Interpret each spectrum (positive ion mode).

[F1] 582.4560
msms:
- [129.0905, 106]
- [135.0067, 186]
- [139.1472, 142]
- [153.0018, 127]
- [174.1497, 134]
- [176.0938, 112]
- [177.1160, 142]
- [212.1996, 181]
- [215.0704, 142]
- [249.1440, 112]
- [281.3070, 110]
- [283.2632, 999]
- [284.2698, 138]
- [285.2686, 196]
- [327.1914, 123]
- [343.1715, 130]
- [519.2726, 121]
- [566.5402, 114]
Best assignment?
By mass alone: 174.1497 C9H20NO2+, 139.1472 C10H19+. RT = 530 s

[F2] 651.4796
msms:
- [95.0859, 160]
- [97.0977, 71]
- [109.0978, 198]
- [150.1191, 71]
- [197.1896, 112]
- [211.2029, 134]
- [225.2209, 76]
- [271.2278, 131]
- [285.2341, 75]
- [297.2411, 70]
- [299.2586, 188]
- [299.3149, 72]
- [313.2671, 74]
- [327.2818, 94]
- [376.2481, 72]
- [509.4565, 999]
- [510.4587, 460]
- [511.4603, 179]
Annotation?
By mass alone: 95.0859 C7H11+. RT = 559 s

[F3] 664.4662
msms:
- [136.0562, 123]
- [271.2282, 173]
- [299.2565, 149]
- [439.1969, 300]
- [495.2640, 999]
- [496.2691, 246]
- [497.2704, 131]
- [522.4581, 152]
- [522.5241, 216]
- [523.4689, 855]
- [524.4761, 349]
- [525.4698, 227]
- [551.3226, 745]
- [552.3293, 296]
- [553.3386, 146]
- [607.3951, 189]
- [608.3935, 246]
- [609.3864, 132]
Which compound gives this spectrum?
Not annotated. RT = 560 s

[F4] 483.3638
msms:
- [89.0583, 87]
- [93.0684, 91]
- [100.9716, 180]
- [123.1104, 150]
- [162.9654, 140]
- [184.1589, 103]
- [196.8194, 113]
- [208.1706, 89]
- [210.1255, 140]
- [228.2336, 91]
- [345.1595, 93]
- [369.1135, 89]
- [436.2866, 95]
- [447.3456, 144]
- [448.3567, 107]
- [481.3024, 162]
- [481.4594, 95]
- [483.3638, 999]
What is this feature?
Tentative composition C26H52NaO6+. This ion alone may not settle the call. RT = 586 s

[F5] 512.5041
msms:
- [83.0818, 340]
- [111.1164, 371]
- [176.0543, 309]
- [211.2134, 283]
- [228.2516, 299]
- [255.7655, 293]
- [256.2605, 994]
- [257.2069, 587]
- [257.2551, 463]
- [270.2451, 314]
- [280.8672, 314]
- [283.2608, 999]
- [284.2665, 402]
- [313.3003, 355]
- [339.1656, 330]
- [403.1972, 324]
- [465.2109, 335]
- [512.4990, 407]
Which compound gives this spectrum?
Fragments: 283.2608 C18H35O2+, 256.2605 C16H34NO+, 111.1164 C8H15+. Tentative composition C32H66NO3+. Some main peaks are unassigned, so the spectrum may be mixed. RT = 606 s

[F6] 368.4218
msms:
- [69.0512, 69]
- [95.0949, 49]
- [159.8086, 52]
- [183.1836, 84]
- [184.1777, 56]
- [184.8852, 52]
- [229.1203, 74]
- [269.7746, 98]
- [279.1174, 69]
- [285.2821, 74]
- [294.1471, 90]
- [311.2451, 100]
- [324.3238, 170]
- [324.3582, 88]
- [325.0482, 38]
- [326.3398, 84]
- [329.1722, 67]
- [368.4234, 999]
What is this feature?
Tentative composition C25H54N+. A better scan would help confirm this. RT = 621 s

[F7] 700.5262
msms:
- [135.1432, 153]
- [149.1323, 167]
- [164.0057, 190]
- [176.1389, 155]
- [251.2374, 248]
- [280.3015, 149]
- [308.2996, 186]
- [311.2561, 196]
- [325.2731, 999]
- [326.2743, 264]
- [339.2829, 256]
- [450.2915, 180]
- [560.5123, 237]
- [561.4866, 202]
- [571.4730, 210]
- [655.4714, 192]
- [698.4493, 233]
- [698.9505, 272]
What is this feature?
Tentative composition C39H75NO7P+. Estimated probability 0.58. RT = 622 s

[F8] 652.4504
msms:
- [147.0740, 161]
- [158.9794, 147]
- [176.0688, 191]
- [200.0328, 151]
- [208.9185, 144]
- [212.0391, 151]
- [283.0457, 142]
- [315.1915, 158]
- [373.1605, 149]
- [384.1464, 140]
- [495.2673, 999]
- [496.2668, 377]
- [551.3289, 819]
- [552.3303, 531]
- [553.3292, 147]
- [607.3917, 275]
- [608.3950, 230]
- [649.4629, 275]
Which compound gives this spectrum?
Losses from the precursor: C2H7N to 607.3917. Tentative formulas, best first: C33H67NO9P+ (score 0.08, explains 75%). RT = 692 s

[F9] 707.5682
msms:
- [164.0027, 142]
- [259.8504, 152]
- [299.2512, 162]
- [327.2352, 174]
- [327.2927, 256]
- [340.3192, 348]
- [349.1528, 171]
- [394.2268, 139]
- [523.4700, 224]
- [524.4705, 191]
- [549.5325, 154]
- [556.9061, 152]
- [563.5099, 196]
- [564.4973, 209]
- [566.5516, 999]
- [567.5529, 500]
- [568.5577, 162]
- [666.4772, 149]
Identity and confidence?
Losses from the precursor: C2H8NO4P to 566.5516. RT = 800 s

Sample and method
Source given for the study: Homo sapiens
Mass spectrometer: maXis
Preparation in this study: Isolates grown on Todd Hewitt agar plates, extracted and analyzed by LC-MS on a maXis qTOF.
Medium: Todd Hewitt agar
Material: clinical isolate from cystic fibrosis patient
Study: CF Strains Todd Hewitt Agar
Tags: Cystic fibrosis, bacterial isolates
